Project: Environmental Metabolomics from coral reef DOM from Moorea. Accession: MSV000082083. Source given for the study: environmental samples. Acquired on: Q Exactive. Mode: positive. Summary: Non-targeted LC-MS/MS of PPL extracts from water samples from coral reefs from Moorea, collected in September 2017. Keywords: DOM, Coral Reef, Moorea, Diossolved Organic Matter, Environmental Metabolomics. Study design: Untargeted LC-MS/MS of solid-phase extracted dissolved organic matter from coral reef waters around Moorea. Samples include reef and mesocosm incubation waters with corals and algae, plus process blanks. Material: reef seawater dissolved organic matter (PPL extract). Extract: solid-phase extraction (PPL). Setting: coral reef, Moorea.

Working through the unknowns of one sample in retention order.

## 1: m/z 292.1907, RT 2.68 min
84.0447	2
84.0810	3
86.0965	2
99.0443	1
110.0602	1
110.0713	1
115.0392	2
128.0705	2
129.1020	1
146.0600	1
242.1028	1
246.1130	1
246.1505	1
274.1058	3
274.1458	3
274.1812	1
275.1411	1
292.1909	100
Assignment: Likely formula C17H25NO3 ([M+H]+, ion C17H26NO3+). Estimated probability 0.81.
Peaks:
84.0447: C4H6NO+
84.0810: C5H10N+
86.0965: C5H12N+
99.0443: C5H7O2+ (loss of C12H19NO)
110.0602: C6H8NO+ (loss of C11H18O2)
115.0392: C5H7O3+ (loss of C12H19N)
128.0705: C6H10NO2+ (loss of C11H16O)
146.0600: C9H8NO+ (loss of C8H18O2)
274.1812: C17H24NO2+ (loss of H2O)
292.1909: C17H26NO3+ (precursor)

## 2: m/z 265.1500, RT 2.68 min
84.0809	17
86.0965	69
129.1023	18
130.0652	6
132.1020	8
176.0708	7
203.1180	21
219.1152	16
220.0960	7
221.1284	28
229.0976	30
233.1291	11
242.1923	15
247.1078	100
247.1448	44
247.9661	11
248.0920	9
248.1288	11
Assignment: Fragments with one fitting formula: 132.1020 C6H14NO2+, 130.0652 C9H8N+, 129.1023 C6H13N2O+, 86.0965 C5H12N+, 84.0809 C5H10N+. Formula: undetermined. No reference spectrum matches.

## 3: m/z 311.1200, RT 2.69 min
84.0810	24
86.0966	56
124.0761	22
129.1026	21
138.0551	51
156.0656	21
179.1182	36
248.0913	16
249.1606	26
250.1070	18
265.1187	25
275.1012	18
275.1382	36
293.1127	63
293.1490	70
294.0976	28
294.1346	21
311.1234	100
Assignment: Fragments with one fitting formula: 156.0656 C7H10NO3+, 138.0551 C7H8NO2+, 129.1026 C6H13N2O+, 124.0761 C7H10NO+, 86.0966 C5H12N+, 84.0810 C5H10N+. Formula: undetermined. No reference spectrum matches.

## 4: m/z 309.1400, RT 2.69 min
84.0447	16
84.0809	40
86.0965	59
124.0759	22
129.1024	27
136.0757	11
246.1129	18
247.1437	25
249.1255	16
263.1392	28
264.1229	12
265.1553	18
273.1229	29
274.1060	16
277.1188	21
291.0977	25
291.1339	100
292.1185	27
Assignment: Fragments with one fitting formula: 129.1024 C6H13N2O+, 124.0759 C7H10NO+, 86.0965 C5H12N+, 84.0809 C5H10N+, 84.0447 C4H6NO+. Formula: undetermined. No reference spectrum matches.

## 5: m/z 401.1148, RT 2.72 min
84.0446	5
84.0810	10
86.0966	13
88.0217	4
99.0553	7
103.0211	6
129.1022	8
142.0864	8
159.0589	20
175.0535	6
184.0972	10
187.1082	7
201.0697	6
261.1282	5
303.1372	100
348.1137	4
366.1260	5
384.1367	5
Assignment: Likely formula C13H25N2O8PS ([M+H]+, ion C13H26N2O8PS+). Class: Carboxylic acids and derivatives. Estimated probability 0.83.
Peaks:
84.0446: C4H6NO+
84.0810: C5H10N+
86.0966: C5H12N+
88.0217: C3H6NS+
99.0553: C4H7N2O+
103.0211: C4H7OS+
129.1022: C6H13N2O+
142.0864: C7H12NO2+
159.0589: C6H11N2OS+
175.0535: C6H11N2O2S+
184.0972: C9H14NO3+
187.1082: C8H15N2O3+
201.0697: C8H13N2O2S+
303.1372: C13H23N2O4S+ (loss of H3PO4)
Ranked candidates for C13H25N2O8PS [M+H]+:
S-acetylphosphopantotheine, CC(=O)SCCNC(=O)CCNC(=O)C(O)C(C)(C)COP(=O)(O)O (0.43)
other (0.57)

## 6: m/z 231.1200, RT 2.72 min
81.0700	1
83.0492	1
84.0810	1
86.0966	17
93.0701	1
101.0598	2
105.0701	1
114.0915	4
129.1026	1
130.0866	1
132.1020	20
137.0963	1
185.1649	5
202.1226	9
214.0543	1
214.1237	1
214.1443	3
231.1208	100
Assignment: Fragments with one fitting formula: 129.1026 C6H13N2O+, 114.0915 C6H12NO+, 86.0966 C5H12N+, 84.0810 C5H10N+, 81.0700 C6H9+. Formula: undetermined. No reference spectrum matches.

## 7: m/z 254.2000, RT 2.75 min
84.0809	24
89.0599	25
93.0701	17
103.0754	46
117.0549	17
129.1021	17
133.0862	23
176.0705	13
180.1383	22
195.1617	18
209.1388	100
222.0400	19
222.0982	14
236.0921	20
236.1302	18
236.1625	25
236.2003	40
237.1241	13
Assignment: Formula: undetermined. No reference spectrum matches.

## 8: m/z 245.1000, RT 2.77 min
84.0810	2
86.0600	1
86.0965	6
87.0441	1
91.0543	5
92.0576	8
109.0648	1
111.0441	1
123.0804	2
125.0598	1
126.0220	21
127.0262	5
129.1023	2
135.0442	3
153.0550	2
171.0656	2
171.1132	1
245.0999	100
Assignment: Fragments with one fitting formula: 171.1132 C8H15N2O2+, 129.1023 C6H13N2O+, 123.0804 C8H11O+, 111.0441 C6H7O2+, 109.0648 C7H9O+, 91.0543 C7H7+, 87.0441 C4H7O2+, 86.0965 C5H12N+, 86.0600 C4H8NO+, 84.0810 C5H10N+. Formula: undetermined. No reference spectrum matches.

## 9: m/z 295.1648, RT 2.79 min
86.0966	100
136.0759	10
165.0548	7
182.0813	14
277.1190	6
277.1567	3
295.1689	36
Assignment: Tentatively H-Leu-Tyr-OH, CC(C)CC(N)C(=O)NC(Cc1ccc(O)cc1)C(=O)O or a related isomer (C15H22N2O4, [M+H]+). Class: Carboxylic acids and derivatives. Estimated probability 0.54.
Peaks:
86.0966: C5H12N+
136.0759: C8H10NO+ (loss of C7H13NO3)
165.0548: C9H9O3+ (loss of C6H14N2O)
182.0813: C9H12NO3+ (loss of C6H11NO)
295.1689: C15H23N2O4+ (precursor)
Ranked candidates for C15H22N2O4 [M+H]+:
H-Leu-Tyr-OH, CC(C)CC(N)C(=O)NC(Cc1ccc(O)cc1)C(=O)O (0.54)
Ile-Tyr, CCC(C)C(N)C(=O)NC(Cc1ccc(O)cc1)C(=O)O (0.11)
other (0.35)

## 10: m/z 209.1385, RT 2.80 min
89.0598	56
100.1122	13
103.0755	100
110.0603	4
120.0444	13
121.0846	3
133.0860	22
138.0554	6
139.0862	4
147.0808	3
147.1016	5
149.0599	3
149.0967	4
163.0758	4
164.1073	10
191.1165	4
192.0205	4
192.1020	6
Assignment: Tentatively COCCOCCOCCOCCO (C9H20O5, [M+H]+). Estimated probability 0.57.
Peaks:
89.0598: C4H9O2+ (loss of C5H12O3)
103.0755: C5H11O2+ (loss of C4H10O3)
133.0860: C6H13O3+ (loss of C3H8O2)
147.1016: C7H15O3+ (loss of C2H6O2)
Ranked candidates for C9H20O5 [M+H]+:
COCCOCCOCCOCCO (0.57)
other (0.43)

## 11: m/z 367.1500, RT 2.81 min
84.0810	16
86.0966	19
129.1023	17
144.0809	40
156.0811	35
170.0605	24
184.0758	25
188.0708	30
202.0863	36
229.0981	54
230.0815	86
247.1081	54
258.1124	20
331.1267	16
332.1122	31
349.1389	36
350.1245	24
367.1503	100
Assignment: [M+H]+ of C17H22N2O7; probably 1-beta-D-Glucopyranosyl-L-tryptophan, NC(Cc1cn(C2OC(CO)C(O)C(O)C2O)c2ccccc12)C(=O)O or a near isomer. Estimated probability 0.73.
Peaks:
84.0810: C5H10N+
86.0966: C5H12N+
129.1023: C6H13N2O+
144.0809: C10H10N+
156.0811: C11H10N+
170.0605: C11H8NO+ (loss of C6H15NO6)
184.0758: C12H10NO+ (loss of C5H13NO6)
188.0708: C11H10NO2+ (loss of C6H13NO5)
202.0863: C12H12NO2+ (loss of C5H11NO5)
229.0981: C13H13N2O2+ (loss of C4H10O5)
230.0815: C13H12NO3+ (loss of C4H11NO4)
247.1081: C13H15N2O3+ (loss of C4H8O4)
258.1124: C15H16NO3+ (loss of C2H7NO4)
332.1122: C17H18NO6+ (loss of H2O + NH3)
349.1389: C17H21N2O6+ (loss of H2O)
350.1245: C17H20NO7+ (loss of NH3)
367.1503: C17H23N2O7+ (precursor)
Ranked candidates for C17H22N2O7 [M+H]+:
Tryptophan 2-C-mannoside, NC(Cc1c(C2OC(CO)C(O)C(O)C2O)[nH]c2ccccc12)C(=O)O (0.30)
O=C(O)C1Cc2c([nH]c3ccccc23)C(C(O)C(O)C(O)C(O)CO)N1 (0.12)
1-beta-D-Glucopyranosyl-L-tryptophan, NC(Cc1cn(C2OC(CO)C(O)C(O)C2O)c2ccccc12)C(=O)O (0.10)
other (0.48)

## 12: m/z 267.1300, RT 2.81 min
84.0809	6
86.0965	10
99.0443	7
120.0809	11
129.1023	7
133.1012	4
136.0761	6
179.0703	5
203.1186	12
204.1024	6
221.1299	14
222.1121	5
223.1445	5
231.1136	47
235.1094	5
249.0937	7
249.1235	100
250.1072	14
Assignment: Fragments with one fitting formula: 129.1023 C6H13N2O+, 99.0443 C5H7O2+, 86.0965 C5H12N+, 84.0809 C5H10N+. Formula: undetermined. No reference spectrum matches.

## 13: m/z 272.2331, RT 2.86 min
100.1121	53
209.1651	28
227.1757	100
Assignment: Neutral losses: C2H7N to 227.1757. Ranked ion formulas (unconfirmed): C14H30N3O2+ (100% of fragment height). The first would be C14H29N3O2 as [M+H]+. Under C14H30N3O2+: main product ions: 227.1757 C12H23N2O2+, 209.1651 C12H21N2O+, 100.1121 C6H14N+. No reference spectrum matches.

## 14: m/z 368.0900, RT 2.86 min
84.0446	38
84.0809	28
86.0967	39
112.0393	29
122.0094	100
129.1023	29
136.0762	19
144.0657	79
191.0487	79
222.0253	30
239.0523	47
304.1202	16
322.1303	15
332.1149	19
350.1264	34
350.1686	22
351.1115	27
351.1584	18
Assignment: Fragments with one fitting formula: 144.0657 C6H10NO3+, 136.0762 C8H10NO+, 129.1023 C6H13N2O+, 112.0393 C5H6NO2+, 86.0967 C5H12N+, 84.0809 C5H10N+, 84.0446 C4H6NO+. Formula: undetermined. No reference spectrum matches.

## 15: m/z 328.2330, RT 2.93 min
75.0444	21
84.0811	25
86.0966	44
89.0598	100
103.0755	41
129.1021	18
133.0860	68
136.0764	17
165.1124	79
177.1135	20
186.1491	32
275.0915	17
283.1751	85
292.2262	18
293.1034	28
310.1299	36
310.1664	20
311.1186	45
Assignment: Ion formula probably C14H34NO7+. This scan alone may not settle the call. Estimated probability 0.79.
Peaks:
75.0444: C3H7O2+
89.0598: C4H9O2+
103.0755: C5H11O2+
133.0860: C6H13O3+ (loss of C8H21NO4)
165.1124: C7H17O4+ (loss of C7H17NO3)
283.1751: C12H27O7+ (loss of C2H7N)

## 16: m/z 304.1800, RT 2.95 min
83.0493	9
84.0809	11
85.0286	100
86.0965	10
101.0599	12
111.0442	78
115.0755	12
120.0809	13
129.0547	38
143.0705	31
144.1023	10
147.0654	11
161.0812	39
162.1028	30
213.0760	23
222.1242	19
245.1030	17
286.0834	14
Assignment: Fragments with one fitting formula: 162.1028 C9H12N3+, 144.1023 C7H14NO2+, 120.0809 C8H10N+, 115.0755 C6H11O2+, 111.0442 C6H7O2+, 101.0599 C5H9O2+, 86.0965 C5H12N+, 85.0286 C4H5O2+, 84.0809 C5H10N+, 83.0493 C5H7O+. Formula: undetermined. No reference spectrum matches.

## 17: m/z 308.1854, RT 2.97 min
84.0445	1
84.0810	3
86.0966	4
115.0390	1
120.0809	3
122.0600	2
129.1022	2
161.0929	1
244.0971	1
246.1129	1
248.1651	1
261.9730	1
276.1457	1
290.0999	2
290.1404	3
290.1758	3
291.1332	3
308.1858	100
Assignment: Ion formula probably C17H26NO4+. Estimated probability 0.81.
Peaks:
84.0445: C4H6NO+
84.0810: C5H10N+
86.0966: C5H12N+
115.0390: C5H7O3+ (loss of C12H19NO)
120.0809: C8H10N+ (loss of C9H16O4)
122.0600: C7H8NO+ (loss of C10H18O3)
246.1129: C14H16NO3+ (loss of C3H10O)
248.1651: C15H22NO2+ (loss of C2H4O2)
290.1758: C17H24NO3+ (loss of H2O)
308.1858: C17H26NO4+ (precursor)

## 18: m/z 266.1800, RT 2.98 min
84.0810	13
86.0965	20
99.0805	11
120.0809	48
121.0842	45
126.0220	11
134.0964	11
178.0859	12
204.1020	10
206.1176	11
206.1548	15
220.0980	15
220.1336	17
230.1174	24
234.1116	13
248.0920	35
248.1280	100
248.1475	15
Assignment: Fragments with one fitting formula: 86.0965 C5H12N+. Formula: undetermined. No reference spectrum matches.

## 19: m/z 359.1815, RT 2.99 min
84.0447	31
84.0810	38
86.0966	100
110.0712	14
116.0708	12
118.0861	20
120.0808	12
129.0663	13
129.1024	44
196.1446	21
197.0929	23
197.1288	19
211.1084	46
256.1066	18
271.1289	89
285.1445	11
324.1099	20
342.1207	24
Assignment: Neutral losses: C6H10O5 to 197.1288. Fragments with one fitting formula: 129.1024 C6H13N2O+, 129.0663 C5H9N2O2+, 120.0808 C8H10N+, 118.0861 C5H12NO2+, 116.0708 C5H10NO2+, 110.0712 C5H8N3+, 86.0966 C5H12N+, 84.0810 C5H10N+, 84.0447 C4H6NO+. Ranked ion formulas (unconfirmed): C16H27N2O7+ (75% of fragment height). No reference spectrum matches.

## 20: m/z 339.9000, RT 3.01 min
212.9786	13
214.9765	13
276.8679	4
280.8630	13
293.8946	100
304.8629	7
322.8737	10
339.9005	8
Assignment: Likely inorganic or metal-containing ion. Estimated probability 0.80.

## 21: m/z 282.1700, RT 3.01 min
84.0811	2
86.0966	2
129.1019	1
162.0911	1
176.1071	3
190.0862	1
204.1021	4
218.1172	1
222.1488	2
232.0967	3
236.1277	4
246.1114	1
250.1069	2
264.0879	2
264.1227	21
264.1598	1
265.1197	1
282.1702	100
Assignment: Likely formula C15H23NO4 ([M+H]+, ion C15H24NO4+).

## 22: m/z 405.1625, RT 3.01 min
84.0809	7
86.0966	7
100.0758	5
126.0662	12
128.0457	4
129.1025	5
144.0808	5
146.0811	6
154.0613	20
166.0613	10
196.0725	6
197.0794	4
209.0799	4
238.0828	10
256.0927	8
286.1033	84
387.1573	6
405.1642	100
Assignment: Fragments with one fitting formula: 154.0613 C6H8N3O2+, 146.0811 C6H12NO3+, 144.0808 C10H10N+, 129.1025 C6H13N2O+, 126.0662 C5H8N3O+, 100.0758 C5H10NO+, 86.0966 C5H12N+, 84.0809 C5H10N+. Formula: undetermined. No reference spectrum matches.

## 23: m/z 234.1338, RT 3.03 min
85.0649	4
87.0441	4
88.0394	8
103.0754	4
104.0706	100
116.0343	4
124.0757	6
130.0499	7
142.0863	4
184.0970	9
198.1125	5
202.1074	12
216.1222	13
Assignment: Tentatively Methyl pantothenate, COC(=O)CCNC(=O)C(O)C(C)(C)CO (C10H19NO5, [M+H]+). Class: Carboxylic acids and derivatives. Estimated probability 0.63.
Peaks:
85.0649: C5H9O+ (loss of C5H11NO4)
88.0394: C3H6NO2+ (loss of C7H14O3)
103.0754: C5H11O2+ (loss of C5H9NO3)
104.0706: C4H10NO2+ (loss of C6H10O3)
124.0757: C7H10NO+ (loss of C3H10O4)
130.0499: C5H8NO3+ (loss of C5H12O2)
142.0863: C7H12NO2+ (loss of C3H8O3)
184.0970: C9H14NO3+ (loss of CH6O2)
198.1125: C10H16NO3+ (loss of 2 H2O)
202.1074: C9H16NO4+ (loss of CH4O)
216.1222: C10H18NO4+ (loss of H2O)
Ranked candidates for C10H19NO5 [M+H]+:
Methyl pantothenate, COC(=O)CCNC(=O)C(O)C(C)(C)CO (0.63)
other (0.37)

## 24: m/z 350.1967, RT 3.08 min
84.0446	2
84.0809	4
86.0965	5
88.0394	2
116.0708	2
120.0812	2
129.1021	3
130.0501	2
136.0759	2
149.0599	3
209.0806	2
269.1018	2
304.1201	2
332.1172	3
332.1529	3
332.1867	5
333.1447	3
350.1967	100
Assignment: Ion formula probably C19H28NO5+. Estimated probability 0.62.
Peaks:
84.0446: C4H6NO+
84.0809: C5H10N+
86.0965: C5H12N+
88.0394: C3H6NO2+
116.0708: C5H10NO2+
120.0812: C8H10N+
130.0501: C5H8NO3+
136.0759: C8H10NO+
149.0599: C9H9O2+
209.0806: C11H13O4+ (loss of C8H15NO)
332.1867: C19H26NO4+ (loss of H2O)
350.1967: C19H28NO5+ (precursor)

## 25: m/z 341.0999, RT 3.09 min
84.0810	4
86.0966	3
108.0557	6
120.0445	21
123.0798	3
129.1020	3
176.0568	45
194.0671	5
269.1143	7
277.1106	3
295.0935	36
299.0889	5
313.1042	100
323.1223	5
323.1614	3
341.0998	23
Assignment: Tentatively Nc1nc2ncc(CN(C=O)c3ccc(C(=O)O)cc3)nc2c(=O)[nH]1 (C15H12N6O4, [M+H]+). Estimated probability 0.54.
Peaks:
108.0557: C5H6N3+
120.0445: C7H6NO+
176.0568: C7H6N5O+ (loss of C8H7NO3)
194.0671: C7H8N5O2+ (loss of C8H5NO2)
269.1143: C13H13N6O+ (loss of C2O3)
295.0935: C14H11N6O2+ (loss of CH2O2)
299.0889: C13H11N6O3+ (loss of C2H2O)
313.1042: C14H13N6O3+ (loss of CO)
341.0998: C15H13N6O4+ (precursor)
Ranked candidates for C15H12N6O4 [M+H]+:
Nc1nc2ncc(CN(C=O)c3ccc(C(=O)O)cc3)nc2c(=O)[nH]1 (0.54)
Nc1nc2ncc(CNc3ccc(C(=O)C(=O)O)cc3)nc2c(=O)[nH]1 (0.05)
other (0.41)
